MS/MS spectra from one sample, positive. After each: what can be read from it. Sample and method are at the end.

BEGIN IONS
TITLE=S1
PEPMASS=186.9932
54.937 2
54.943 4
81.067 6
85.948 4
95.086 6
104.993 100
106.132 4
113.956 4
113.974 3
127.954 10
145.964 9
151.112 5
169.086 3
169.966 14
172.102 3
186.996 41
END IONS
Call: Mass differences fit NH3 to 169.966. It comes off at 697 s.

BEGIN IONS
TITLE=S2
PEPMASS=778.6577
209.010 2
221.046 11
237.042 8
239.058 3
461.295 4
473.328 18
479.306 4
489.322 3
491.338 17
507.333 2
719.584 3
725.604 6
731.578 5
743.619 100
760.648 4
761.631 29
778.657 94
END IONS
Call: Mass differences fit NH3 to 761.631, H2O + NH3 to 743.619. It comes off at 1014 s.

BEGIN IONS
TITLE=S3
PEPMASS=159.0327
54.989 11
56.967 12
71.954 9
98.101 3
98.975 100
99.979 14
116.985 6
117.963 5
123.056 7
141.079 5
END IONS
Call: Likely inorganic or metal-containing ion. Confidence 0.80. It comes off at 671 s.

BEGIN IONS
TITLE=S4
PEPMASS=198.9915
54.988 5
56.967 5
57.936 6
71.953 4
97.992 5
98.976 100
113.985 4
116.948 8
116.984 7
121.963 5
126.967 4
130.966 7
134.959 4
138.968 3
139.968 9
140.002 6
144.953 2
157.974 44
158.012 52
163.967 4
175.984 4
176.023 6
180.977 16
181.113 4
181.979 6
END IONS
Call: Likely inorganic or metal-containing ion. Confidence 0.80. It comes off at 881 s.

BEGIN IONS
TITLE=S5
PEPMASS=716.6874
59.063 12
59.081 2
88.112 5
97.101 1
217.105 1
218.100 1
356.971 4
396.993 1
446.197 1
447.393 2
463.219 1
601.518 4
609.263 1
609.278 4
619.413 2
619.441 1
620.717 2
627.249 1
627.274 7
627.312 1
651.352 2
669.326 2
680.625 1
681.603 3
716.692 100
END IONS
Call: Small ions: 97.101 C7H13+, 88.112 C5H14N+. It comes off at 566 s.

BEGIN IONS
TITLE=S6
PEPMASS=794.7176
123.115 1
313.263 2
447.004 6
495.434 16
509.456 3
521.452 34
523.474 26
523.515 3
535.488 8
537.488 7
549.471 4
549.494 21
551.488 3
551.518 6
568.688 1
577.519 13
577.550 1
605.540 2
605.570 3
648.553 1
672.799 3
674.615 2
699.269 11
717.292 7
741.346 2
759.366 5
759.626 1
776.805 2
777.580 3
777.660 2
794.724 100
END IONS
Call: Tentative composition C49H96NO6+. It comes off at 612 s.

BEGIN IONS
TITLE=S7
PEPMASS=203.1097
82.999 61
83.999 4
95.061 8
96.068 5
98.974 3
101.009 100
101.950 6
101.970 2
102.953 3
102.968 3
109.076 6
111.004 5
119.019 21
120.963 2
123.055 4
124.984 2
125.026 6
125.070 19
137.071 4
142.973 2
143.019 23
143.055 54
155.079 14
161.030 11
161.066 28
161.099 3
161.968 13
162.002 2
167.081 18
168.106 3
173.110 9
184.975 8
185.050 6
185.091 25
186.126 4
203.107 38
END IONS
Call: No confident match or formula. It comes off at 1067 s.

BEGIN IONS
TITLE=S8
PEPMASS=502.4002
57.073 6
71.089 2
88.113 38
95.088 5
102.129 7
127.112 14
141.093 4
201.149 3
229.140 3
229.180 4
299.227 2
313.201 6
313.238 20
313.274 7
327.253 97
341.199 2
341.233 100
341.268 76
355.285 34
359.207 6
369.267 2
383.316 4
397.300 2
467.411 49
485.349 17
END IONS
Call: Candidate ion formulas, none certain: C30H52N3O3+ (71% of fragment height). Small ions: 127.112 C8H15O+, 102.129 C6H16N+, 88.113 C5H14N+. It comes off at 857 s.

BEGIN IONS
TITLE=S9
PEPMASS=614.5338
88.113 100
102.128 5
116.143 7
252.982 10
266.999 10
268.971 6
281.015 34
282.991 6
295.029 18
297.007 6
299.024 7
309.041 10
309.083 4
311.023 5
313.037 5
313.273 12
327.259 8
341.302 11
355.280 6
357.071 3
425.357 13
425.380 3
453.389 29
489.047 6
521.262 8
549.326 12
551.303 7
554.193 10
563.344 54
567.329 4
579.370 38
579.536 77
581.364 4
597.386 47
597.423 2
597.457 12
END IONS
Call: Tentative composition C36H72NO6+. The call may need more than this one scan. It comes off at 752 s.

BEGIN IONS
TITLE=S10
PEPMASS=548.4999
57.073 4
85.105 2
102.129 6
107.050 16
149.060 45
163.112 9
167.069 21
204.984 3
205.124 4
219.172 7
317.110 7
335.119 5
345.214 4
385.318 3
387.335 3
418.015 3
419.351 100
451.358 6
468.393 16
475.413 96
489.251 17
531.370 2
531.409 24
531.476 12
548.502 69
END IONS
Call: Likely Irganox 1076, CCCCCCCCCCCCCCCCCCOC(=O)CCc1cc(C(C)(C)C)c(O)c(C(C)(C)C)c1 or a close isomer (C35H62O3, [M+NH4]+). Likely class: Fatty Acyls. Confidence 0.84. It comes off at 591 s.
Ranked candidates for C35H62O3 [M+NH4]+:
  37% Irganox 1076, CCCCCCCCCCCCCCCCCCOC(=O)CCc1cc(C(C)(C)C)c(O)c(C(C)(C)C)c1
  3% octadecyl 3-(2,3-ditert-butyl-4-hydroxyphenyl)propanoate, CCCCCCCCCCCCCCCCCCOC(=O)CCc1ccc(O)c(C(C)(C)C)c1C(C)(C)C
  60% none of these

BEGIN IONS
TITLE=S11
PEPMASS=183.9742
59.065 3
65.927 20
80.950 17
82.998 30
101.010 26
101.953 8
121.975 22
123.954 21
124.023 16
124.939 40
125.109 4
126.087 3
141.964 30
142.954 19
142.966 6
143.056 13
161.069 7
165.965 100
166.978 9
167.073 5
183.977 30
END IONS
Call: Likely inorganic or metal-containing ion. Confidence 0.80. It comes off at 830 s.

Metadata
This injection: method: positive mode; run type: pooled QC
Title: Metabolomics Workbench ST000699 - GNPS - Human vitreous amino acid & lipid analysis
Tags: Metabolomics Workbench, ST000699, MS analysis
